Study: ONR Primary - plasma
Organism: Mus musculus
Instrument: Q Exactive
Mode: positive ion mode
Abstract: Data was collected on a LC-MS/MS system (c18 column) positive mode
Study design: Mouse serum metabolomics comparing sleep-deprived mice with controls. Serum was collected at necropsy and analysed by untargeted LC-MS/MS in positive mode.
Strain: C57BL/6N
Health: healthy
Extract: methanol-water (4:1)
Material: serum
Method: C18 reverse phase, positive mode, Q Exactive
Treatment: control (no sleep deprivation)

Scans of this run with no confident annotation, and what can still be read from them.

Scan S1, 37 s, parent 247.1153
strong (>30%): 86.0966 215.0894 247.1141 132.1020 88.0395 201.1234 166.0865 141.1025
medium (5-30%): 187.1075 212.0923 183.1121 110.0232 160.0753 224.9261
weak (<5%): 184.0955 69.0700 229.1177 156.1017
Precursor loses CH4O to 215.0894. Low-mass fragments fit 166.0865 C9H12NO2+, 141.1025 C7H13N2O+, 110.0232 C5H4NO2+, 88.0395 C3H6NO2+, 86.0966 C5H12N+. Commonly read as 86.0966 (leucine or isoleucine immonium), though other structures fit. Formula: undetermined. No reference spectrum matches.

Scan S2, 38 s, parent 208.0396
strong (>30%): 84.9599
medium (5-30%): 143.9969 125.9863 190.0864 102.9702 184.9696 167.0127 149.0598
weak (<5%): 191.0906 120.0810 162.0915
Likely inorganic or metal-containing ion. Estimated probability 0.80.

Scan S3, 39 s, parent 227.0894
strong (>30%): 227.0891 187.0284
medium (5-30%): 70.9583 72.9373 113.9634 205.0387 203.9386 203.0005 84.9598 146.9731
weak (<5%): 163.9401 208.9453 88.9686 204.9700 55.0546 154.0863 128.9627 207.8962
Low-mass fragments fit 154.0863 C8H12NO2+, 55.0546 C4H7+. Formula: undetermined. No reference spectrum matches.

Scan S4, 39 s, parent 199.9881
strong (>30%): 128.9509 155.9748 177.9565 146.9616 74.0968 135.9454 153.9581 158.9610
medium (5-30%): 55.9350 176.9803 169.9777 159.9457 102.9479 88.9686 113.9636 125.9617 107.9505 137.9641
Likely inorganic or metal-containing ion. Estimated probability 0.80.

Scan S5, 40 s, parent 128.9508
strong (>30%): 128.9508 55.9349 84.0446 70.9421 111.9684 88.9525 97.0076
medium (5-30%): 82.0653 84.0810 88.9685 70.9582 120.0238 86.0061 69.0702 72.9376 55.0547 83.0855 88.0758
Likely inorganic or metal-containing ion. Estimated probability 0.80.

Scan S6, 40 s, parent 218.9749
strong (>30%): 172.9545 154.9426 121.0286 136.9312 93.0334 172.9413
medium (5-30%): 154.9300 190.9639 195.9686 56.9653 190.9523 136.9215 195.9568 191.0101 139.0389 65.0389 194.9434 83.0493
Likely inorganic or metal-containing ion. Estimated probability 0.80.

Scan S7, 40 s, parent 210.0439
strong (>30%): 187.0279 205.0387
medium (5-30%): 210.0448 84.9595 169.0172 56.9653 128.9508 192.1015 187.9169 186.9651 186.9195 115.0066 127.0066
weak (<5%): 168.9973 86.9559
Reads as calcium adduct ion (CaC8H12NO3+). Estimated probability 0.70.

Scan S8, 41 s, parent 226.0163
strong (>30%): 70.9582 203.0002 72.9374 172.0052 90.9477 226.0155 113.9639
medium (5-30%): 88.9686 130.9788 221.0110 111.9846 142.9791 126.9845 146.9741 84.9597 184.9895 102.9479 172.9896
Likely inorganic or metal-containing ion. Estimated probability 0.80.

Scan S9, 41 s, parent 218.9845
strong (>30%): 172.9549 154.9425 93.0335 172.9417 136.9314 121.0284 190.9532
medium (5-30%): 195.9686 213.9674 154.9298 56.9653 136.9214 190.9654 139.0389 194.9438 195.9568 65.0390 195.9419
Likely inorganic or metal-containing ion. Estimated probability 0.80.

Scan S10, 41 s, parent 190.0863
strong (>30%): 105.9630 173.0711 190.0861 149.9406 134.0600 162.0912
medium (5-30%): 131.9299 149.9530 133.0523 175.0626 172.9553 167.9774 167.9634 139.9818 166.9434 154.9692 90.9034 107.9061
Best ion formula, uncertain: C11H12NO2+. Some main peaks are unassigned, so the spectrum may be mixed.

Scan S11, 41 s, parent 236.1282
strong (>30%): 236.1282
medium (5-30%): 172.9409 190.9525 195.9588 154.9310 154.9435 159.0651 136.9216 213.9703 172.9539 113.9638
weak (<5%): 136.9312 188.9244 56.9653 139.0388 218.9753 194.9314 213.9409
Likely inorganic or metal-containing ion. Estimated probability 0.80.

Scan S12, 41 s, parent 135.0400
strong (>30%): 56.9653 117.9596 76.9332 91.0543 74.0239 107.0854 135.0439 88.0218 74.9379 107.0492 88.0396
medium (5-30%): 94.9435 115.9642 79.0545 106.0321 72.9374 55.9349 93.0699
Low-mass fragments fit 88.0396 C3H6NO2+, 79.0545 C6H7+, 74.0239 C2H4NO2+. Formula: undetermined. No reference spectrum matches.

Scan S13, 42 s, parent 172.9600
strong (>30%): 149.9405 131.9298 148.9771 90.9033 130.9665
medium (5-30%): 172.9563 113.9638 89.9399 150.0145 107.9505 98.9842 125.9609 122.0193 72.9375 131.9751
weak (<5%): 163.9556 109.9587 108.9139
Likely inorganic or metal-containing ion. Estimated probability 0.80.

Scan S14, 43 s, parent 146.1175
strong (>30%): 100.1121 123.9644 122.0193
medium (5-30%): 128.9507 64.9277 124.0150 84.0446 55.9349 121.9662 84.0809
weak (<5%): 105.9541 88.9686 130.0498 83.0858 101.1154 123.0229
Ion formula C7H16NO2+; adduct and structure open. Some main peaks are unassigned, so the spectrum may be mixed.

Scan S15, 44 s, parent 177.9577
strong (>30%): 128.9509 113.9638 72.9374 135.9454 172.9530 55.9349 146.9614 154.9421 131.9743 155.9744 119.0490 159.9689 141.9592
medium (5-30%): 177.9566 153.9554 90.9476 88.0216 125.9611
Likely inorganic or metal-containing ion. Estimated probability 0.80.
